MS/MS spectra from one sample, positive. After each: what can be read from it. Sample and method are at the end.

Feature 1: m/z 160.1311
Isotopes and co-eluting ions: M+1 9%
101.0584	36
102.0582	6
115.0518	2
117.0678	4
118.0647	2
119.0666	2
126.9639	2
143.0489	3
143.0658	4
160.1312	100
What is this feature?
Ion formula probably C8H18NO2+. Elutes at 200 s. Collision energy 10.
Peaks: 160.1312 = C8H18NO2+ (precursor); 101.0584 = C5H9O2+ (loss of C3H9N)

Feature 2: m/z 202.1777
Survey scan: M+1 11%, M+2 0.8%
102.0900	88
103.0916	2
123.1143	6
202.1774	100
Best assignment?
Likely 4-Hydroxy-1-(2-hydroxyethyl)-2,2,6,6-tetramethylpiperidine, CC1(C)CC(O)CC(C)(C)N1CCO (C11H23NO2, [M+H]+). Likely class: Piperidines. Elutes at 197 s. Collision energy 14.
Peaks: 202.1774 = C11H24NO2+ (precursor); 102.0900 = C5H12NO+ (loss of C6H12O)
Ranked candidates for C11H23NO2 [M+H]+: 71% 4-Hydroxy-1-(2-hydroxyethyl)-2,2,6,6-tetramethylpiperidine, CC1(C)CC(O)CC(C)(C)N1CCO; 3% 1-(2-hydroxyethyl)-2,2,5,6-tetramethylpiperidin-4-ol, CC1C(O)CC(C)(C)N(CCO)C1C; 26% something else

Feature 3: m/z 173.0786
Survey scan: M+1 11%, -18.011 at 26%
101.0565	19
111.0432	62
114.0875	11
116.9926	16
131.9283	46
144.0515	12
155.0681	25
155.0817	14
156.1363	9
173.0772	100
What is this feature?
Losses from the precursor: H2O to 155.0681. Fragments with one fitting formula: 111.0432 C6H7O2+. Elutes at 190 s. Collision energy 11.

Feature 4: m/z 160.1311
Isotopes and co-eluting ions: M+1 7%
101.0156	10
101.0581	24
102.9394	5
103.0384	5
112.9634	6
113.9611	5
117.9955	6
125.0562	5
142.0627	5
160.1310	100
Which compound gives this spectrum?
Composition C8H18NO2+; not identified further. This scan alone may not settle the call. Elutes at 212 s. Collision energy 10.

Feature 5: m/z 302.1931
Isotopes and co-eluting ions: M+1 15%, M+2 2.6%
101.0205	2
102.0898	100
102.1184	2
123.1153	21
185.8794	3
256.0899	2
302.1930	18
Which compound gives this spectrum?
[M+H]+ of C15H27NO5; best candidate, uncertain: CC1(C)CC(OC(=O)CCC(=O)O)CC(C)(C)N1CCO. This scan alone may not settle the call. Elutes at 206 s. Collision energy 22.
Peaks: 302.1930 = C15H28NO5+ (precursor); 123.1153 = C9H15+ (loss of C6H13NO5); 102.0898 = C5H12NO+
Ranked candidates for C15H27NO5 [M+H]+: 60% CC1(C)CC(OC(=O)CCC(=O)O)CC(C)(C)N1CCO; 4% CC1(C)CC(O)CC(C)(C)N1CCOC(=O)CCC(=O)O; 3% CCON1C(C)(C)CC(OC(=O)CCC(=O)O)CC1(C)C; 3% CC(O)N1C(C)(C)CC(OC(=O)CCC(=O)O)CC1(C)C; 30% something else

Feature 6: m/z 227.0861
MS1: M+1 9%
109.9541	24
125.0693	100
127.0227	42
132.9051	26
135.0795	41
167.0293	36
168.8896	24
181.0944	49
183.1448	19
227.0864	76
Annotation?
No confident match or formula. Elutes at 173 s. Collision energy 15.7.

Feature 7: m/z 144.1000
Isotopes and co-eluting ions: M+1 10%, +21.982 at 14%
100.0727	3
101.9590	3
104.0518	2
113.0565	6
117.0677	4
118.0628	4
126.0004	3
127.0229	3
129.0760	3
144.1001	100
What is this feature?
Ion formula probably C7H14NO2+. This scan alone may not settle the call. Elutes at 162 s. Collision energy 9.

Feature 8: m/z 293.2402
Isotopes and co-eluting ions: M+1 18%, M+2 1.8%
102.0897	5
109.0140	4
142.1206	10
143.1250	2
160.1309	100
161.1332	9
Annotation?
[M+H]+ of C14H32N2O4; best candidate, uncertain: Edetol, CC(O)CN(CCN(CC(C)O)CC(C)O)CC(C)O. Likely class: Organonitrogen compounds. Elutes at 206 s. Collision energy 21.
Peaks: 160.1309 = C8H18NO2+ (loss of C6H15NO2); 142.1206 = C8H16NO+ (loss of C6H17NO3); 102.0897 = C5H12NO+ (loss of C9H21NO3)
Ranked candidates for C14H32N2O4 [M+H]+: 53% Edetol, CC(O)CN(CCN(CC(C)O)CC(C)O)CC(C)O; 47% something else

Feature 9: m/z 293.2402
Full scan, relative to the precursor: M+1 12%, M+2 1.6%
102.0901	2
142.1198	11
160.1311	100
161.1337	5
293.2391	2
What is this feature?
[M+H]+ of C14H32N2O4; best candidate, uncertain: Edetol, CC(O)CN(CCN(CC(C)O)CC(C)O)CC(C)O. Elutes at 195 s. Collision energy 21.
Peaks: 293.2391 = C14H33N2O4+ (precursor); 160.1311 = C8H18NO2+ (loss of C6H15NO2)
Ranked candidates for C14H32N2O4 [M+H]+: 53% Edetol, CC(O)CN(CCN(CC(C)O)CC(C)O)CC(C)O; 47% something else

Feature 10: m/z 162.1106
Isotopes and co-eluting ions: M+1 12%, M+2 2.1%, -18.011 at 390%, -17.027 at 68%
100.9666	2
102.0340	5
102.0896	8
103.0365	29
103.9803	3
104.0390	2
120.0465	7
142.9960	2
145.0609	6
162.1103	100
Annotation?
Ion formula probably C7H16NO3+. Another ion of the same compound would help confirm this. Elutes at 212 s. Collision energy 10.5.

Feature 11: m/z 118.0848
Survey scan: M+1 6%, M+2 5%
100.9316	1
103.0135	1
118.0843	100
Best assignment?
Composition C5H12NO2+; not identified further. This scan alone may not settle the call. Elutes at 221 s. Collision energy 7.

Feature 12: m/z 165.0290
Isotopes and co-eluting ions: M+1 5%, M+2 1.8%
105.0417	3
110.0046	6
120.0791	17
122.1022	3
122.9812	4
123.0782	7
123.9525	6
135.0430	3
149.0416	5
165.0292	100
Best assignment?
Losses from the precursor: C3H6 to 122.9812. Elutes at 188 s. Collision energy 11.

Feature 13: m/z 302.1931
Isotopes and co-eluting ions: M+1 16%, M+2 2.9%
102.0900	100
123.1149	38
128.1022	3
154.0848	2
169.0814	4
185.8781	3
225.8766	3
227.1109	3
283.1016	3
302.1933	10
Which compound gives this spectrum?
Likely formula C15H27NO5 ([M+H]+, ion C15H28NO5+). This scan alone may not settle the call. Elutes at 217 s. Collision energy 22.
Peaks: 302.1933 = C15H28NO5+ (precursor); 123.1149 = C9H15+ (loss of C6H13NO5); 102.0900 = C5H12NO+
Ranked candidates for C15H27NO5 [M+H]+: 39% CC1(C)CC(OC(=O)CCC(=O)O)CC(C)(C)N1CCO; 8% CCON1C(C)(C)CC(OC(=O)CCC(=O)O)CC1(C)C; 4% CC(O)N1C(C)(C)CC(OC(=O)CCC(=O)O)CC1(C)C; 49% something else

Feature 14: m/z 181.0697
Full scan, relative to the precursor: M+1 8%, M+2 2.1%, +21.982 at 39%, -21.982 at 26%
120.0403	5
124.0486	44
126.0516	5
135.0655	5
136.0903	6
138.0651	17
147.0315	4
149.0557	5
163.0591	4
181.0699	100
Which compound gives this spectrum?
Ion formula probably C7H9N4O2+. Elutes at 162 s. Collision energy 12.
Peaks: 181.0699 = C7H9N4O2+ (precursor); 163.0591 = C7H7N4O+ (loss of H2O); 138.0651 = C6H8N3O+ (loss of HNCO); 135.0655 = C6H7N4+ (loss of CH2O2); 124.0486 = C5H6N3O+ (loss of C2H3NO)
Ranked candidates for C7H8N4O2 [M+H]+: 25% Paraxanthine, Cn1c(O)nc2ncn(C)c2c1=O; 7% Theophylline, Cn1c(=O)c2[nH]cnc2n(C)c1=O; 4% Theobromine, Cn1cnc2c1c(=O)[nH]c(=O)n2C; 64% something else

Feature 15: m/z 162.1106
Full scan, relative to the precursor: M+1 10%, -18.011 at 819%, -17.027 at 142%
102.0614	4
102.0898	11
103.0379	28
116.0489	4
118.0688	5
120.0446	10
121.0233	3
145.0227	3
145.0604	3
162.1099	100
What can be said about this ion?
Ion formula probably C7H16NO3+. Elutes at 190 s. Collision energy 10.5.
Peaks: 162.1099 = C7H16NO3+ (precursor); 103.0379 = C4H7O3+ (loss of C3H9N); 102.0898 = C5H12NO+ (loss of C2H4O2)

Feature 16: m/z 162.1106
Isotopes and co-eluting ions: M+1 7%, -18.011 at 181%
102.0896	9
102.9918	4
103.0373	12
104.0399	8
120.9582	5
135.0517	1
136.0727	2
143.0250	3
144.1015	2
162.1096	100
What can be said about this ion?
Composition C7H16NO3+; not identified further. Elutes at 166 s. Collision energy 10.5.

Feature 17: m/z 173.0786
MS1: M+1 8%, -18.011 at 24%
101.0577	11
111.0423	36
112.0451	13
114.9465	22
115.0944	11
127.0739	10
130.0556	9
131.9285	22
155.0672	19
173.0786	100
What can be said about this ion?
Ion formula probably C8H13O4+. This spectrum alone may not be enough to confirm it. Elutes at 168 s. Collision energy 11.

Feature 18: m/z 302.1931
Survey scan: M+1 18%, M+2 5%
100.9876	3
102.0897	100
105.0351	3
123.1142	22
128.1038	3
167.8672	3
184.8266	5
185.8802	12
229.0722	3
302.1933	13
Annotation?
[M+H]+ of C15H27NO5; best candidate, uncertain: CC1(C)CC(OC(=O)CCC(=O)O)CC(C)(C)N1CCO. This scan alone may not settle the call. Elutes at 227 s. Collision energy 22.
Peaks: 302.1933 = C15H28NO5+ (precursor); 102.0897 = C5H12NO+
Ranked candidates for C15H27NO5 [M+H]+: 60% CC1(C)CC(OC(=O)CCC(=O)O)CC(C)(C)N1CCO; 4% CC1(C)CC(O)CC(C)(C)N1CCOC(=O)CCC(=O)O; 3% CCON1C(C)(C)CC(OC(=O)CCC(=O)O)CC1(C)C; 3% CC(O)N1C(C)(C)CC(OC(=O)CCC(=O)O)CC1(C)C; 30% something else

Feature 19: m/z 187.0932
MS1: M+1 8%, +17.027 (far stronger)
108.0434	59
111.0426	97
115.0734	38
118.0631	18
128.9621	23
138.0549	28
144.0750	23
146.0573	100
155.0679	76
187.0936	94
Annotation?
Losses from the precursor: CH4O to 155.0679. Fragments with one fitting formula: 118.0631 C8H8N+. Elutes at 170 s. Collision energy 12.5.

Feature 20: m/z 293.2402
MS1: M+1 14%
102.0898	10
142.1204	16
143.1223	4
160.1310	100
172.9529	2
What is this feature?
[M+H]+ of C14H32N2O4; best candidate, uncertain: Edetol, CC(O)CN(CCN(CC(C)O)CC(C)O)CC(C)O. Elutes at 184 s. Collision energy 21.
Peaks: 160.1310 = C8H18NO2+ (loss of C6H15NO2); 142.1204 = C8H16NO+ (loss of C6H17NO3); 102.0898 = C5H12NO+ (loss of C9H21NO3)
Ranked candidates for C14H32N2O4 [M+H]+: 53% Edetol, CC(O)CN(CCN(CC(C)O)CC(C)O)CC(C)O; 47% something else

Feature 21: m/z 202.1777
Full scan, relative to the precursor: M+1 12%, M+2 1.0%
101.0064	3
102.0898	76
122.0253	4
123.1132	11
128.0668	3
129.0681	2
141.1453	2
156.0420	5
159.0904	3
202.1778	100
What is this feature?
[M+H]+ of C11H23NO2; best candidate, uncertain: 4-Hydroxy-1-(2-hydroxyethyl)-2,2,6,6-tetramethylpiperidine, CC1(C)CC(O)CC(C)(C)N1CCO. Likely class: Piperidines. This scan alone may not settle the call. Elutes at 221 s. Collision energy 14.
Peaks: 202.1778 = C11H24NO2+ (precursor); 102.0898 = C5H12NO+ (loss of C6H12O)
Ranked candidates for C11H23NO2 [M+H]+: 57% 4-Hydroxy-1-(2-hydroxyethyl)-2,2,6,6-tetramethylpiperidine, CC1(C)CC(O)CC(C)(C)N1CCO; 4% 1-(2-hydroxyethyl)-2,2,5,6-tetramethylpiperidin-4-ol, CC1C(O)CC(C)(C)N(CCO)C1C; 3% 1-hydroxy-2,2,6-trimethyl-6-propylpiperidin-4-ol, CCCC1(C)CC(O)CC(C)(C)N1O; 36% something else

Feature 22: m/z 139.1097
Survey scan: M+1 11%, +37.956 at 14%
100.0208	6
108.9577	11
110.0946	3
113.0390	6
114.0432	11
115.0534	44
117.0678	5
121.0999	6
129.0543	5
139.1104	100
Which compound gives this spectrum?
Composition C9H15O+; not identified further. This scan alone may not settle the call. Elutes at 185 s. Collision energy 9.

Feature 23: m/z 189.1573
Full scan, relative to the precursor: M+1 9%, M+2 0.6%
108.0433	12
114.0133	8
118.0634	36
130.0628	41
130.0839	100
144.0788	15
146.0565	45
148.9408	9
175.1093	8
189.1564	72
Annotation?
Ion formula probably C9H21N2O2+. Elutes at 161 s. Collision energy 13.

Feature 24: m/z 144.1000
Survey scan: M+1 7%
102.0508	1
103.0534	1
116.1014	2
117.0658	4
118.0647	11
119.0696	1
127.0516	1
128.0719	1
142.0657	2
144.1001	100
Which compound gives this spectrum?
Composition C7H14NO2+; not identified further. This scan alone may not settle the call. Elutes at 200 s. Collision energy 9.

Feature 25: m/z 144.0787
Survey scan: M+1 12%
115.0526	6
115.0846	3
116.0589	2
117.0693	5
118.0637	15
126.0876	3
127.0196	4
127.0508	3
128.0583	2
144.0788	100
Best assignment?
Ion formula probably C10H10N+. This scan alone may not settle the call. Elutes at 217 s. Collision energy 9.
Peaks: 144.0788 = C10H10N+ (precursor); 118.0637 = C8H8N+ (loss of C2H2); 117.0693 = C9H9+ (loss of HCN); 115.0526 = C9H7+ (loss of CH3N)

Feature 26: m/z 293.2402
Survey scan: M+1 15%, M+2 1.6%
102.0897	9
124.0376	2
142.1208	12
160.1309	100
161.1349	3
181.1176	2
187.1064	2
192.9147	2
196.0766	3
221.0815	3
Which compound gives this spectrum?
[M+H]+ of C14H32N2O4; best candidate, uncertain: Edetol, CC(O)CN(CCN(CC(C)O)CC(C)O)CC(C)O. Likely class: Organonitrogen compounds. Elutes at 228 s. Collision energy 21.
Peaks: 160.1309 = C8H18NO2+ (loss of C6H15NO2); 142.1208 = C8H16NO+ (loss of C6H17NO3); 102.0897 = C5H12NO+ (loss of C9H21NO3)
Ranked candidates for C14H32N2O4 [M+H]+: 52% Edetol, CC(O)CN(CCN(CC(C)O)CC(C)O)CC(C)O; 48% something else

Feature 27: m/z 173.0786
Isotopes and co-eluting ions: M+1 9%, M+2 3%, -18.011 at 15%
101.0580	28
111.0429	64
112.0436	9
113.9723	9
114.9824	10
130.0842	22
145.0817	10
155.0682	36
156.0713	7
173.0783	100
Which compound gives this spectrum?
Ion formula probably C8H13O4+. Elutes at 225 s. Collision energy 11.
Peaks: 173.0783 = C8H13O4+ (precursor); 155.0682 = C8H11O3+ (loss of H2O); 111.0429 = C6H7O2+ (loss of C2H6O2); 101.0580 = C5H9O2+ (loss of C3H4O2)

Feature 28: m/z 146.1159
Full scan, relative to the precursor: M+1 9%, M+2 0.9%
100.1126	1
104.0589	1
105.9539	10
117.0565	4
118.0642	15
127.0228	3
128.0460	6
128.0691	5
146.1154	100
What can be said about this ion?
Ion formula probably C7H16NO2+. Elutes at 161 s. Collision energy 9.

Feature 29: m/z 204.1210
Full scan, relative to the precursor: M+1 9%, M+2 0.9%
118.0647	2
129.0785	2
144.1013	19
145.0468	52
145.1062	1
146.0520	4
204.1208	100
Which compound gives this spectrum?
Composition C9H18NO4+; not identified further. This scan alone may not settle the call. Elutes at 176 s. Collision energy 14.

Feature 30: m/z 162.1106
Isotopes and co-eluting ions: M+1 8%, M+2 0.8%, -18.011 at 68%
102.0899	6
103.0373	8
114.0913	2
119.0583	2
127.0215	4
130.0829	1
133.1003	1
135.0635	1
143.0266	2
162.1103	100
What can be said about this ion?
Composition C7H16NO3+; not identified further. Elutes at 177 s. Collision energy 10.5.

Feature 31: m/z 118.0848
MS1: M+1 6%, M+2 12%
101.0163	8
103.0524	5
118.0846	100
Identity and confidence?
Composition C5H12NO2+; not identified further. This scan alone may not settle the call. Elutes at 166 s. Collision energy 7.

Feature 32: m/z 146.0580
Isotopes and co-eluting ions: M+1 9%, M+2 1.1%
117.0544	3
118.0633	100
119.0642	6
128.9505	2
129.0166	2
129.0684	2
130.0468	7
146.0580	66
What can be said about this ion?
Composition C9H8NO+; not identified further. This scan alone may not settle the call. Elutes at 209 s. Collision energy 9.
Peaks: 146.0580 = C9H8NO+ (precursor); 118.0633 = C8H8N+ (loss of CO)

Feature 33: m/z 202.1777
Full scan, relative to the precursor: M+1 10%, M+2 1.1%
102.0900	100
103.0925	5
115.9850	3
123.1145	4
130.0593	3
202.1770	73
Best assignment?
[M+H]+ of C11H23NO2; a weak lead is 4-Hydroxy-1-(2-hydroxyethyl)-2,2,6,6-tetramethylpiperidine, CC1(C)CC(O)CC(C)(C)N1CCO or something close to it. Likely class: Piperidines. Elutes at 208 s. Collision energy 14.
Peaks: 202.1770 = C11H24NO2+ (precursor); 123.1145 = C9H15+ (loss of C2H9NO2); 102.0900 = C5H12NO+ (loss of C6H12O)
Ranked candidates for C11H23NO2 [M+H]+: 47% 4-Hydroxy-1-(2-hydroxyethyl)-2,2,6,6-tetramethylpiperidine, CC1(C)CC(O)CC(C)(C)N1CCO; 4% 1-(2-hydroxyethyl)-2,2,5,6-tetramethylpiperidin-4-ol, CC1C(O)CC(C)(C)N(CCO)C1C; 4% 1-hydroxy-2,2,6-trimethyl-6-propylpiperidin-4-ol, CCCC1(C)CC(O)CC(C)(C)N1O; 45% something else

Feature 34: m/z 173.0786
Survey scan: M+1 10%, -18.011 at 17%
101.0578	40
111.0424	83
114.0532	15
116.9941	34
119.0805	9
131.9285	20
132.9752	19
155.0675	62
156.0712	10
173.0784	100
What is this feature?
Ion formula probably C8H13O4+. This spectrum alone may not be enough to confirm it. Elutes at 204 s. Collision energy 11.
Peaks: 173.0784 = C8H13O4+ (precursor); 155.0675 = C8H11O3+ (loss of H2O); 111.0424 = C6H7O2+ (loss of C2H6O2); 101.0578 = C5H9O2+ (loss of C3H4O2)
Ranked candidates: 7% 6-(2-hydroxyethoxy)-6-oxohexanoic acid, O=C(O)CCCCC(=O)OCCO as [M+H-H2O]+; 6% 1,4-dioxecane-5,10-dione, O=C1CCCCC(=O)OCCO1 as [M+H]+; 87% something else

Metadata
Organism or sample type: Homo sapiens
Mass spectrometer: Agilent 6550 QTOF
Material: follicular fluid
Method: RPLC positive mode
Run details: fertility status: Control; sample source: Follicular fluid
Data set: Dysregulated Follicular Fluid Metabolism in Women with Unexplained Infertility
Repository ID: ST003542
